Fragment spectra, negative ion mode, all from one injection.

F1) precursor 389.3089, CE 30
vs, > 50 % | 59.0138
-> Formula candidates: C22H45O3S- (score 0.54, explains 74%). If right, neutral C22H46O3S, [M-H]-. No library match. Eluted at 19.6 min.

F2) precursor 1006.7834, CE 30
vs, > 50 % | 279.2324 [C18H31O2-] 281.2492 [C18H33O2-] 305.2494 [C20H33O2-] 1006.7894 [C59H109NO9P- (precursor)]
s, 20–50 % | 255.2342 277.2180 [C18H29O2-]
m, 5–20 % | 267.2338 [C17H31O2-] 283.2615 311.9664 312.0084
-> Ion formula probably C59H109NO9P-. Eluted at 19.6 min.

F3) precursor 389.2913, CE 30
vs, > 50 % | 59.0138 [C2H3O2-]
-> The ion is C21H41O6-. This scan alone may not settle the call. The spectrum may be mixed. Eluted at 19.6 min.

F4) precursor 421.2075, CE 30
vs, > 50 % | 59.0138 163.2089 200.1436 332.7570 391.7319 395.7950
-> Ion formula probably C19H33O10-. This scan alone may not settle the call. Much of the strong signal is not assigned to this ion. The spectrum may be mixed. Eluted at 19.6 min.

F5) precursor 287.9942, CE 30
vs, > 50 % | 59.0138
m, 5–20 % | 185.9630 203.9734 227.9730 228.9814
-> Neutral losses: C2H4O2 to 227.9730. Formula candidates: C8H8N3O5P2- (score 0.67, explains 100%). If right, neutral C8H9N3O5P2, [M-H]-. Under C8H8N3O5P2-: fragment formulas: 227.9730 C6H4N3O3P2-, 203.9734 C4H4N3O3P2-, 59.0138 C2H3O2-. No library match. Eluted at 19.6 min.

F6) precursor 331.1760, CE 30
vs, > 50 % | 59.0138 [C2H3O2-]
m, 5–20 % | 124.8975 186.2203 271.1198
-> Ion formula probably C16H27O7-. The spectrum may be mixed. Eluted at 19.5 min.

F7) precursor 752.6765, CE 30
vs, > 50 % | 692.6564 [C44H86NO4- (loss of C2H4O2)]
m, 5–20 % | 204.7680 227.8074 693.6566 731.3955
w, ≤ 5 % | 161.0996
-> Probably Cer 44:1;O3, C44H87NO4, as [M+CH3COO]-. Eluted at 19.6 min.

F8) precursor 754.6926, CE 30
vs, > 50 % | 694.6712 [C44H88NO4- (loss of C2H4O2)]
s, 20–50 % | 424.4154 [C27H54NO2-] 436.4154 [C28H54NO2-]
m, 5–20 % | 281.2487 [C18H33O2-] 380.3894 [C25H50NO-] 381.3715 452.4505 658.6539 695.6755
w, ≤ 5 % | 422.4014 [C27H52NO2-]
-> A weak lead: Cer 44:0;O3, C44H89NO4, [M+CH3COO]-. Eluted at 19.6 min.

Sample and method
Organism or sample type: Caenorhabditis elegans
Acquired on: Thermo Orbitrap ID-X Tribrid
Medium: NGM plates with OP50, 51 mM NaCl
Material: whole worms (day 1 adults)
Time: day 1 adult
Genotype: wild type
Method: negative mode lipidomics, C18
Sample: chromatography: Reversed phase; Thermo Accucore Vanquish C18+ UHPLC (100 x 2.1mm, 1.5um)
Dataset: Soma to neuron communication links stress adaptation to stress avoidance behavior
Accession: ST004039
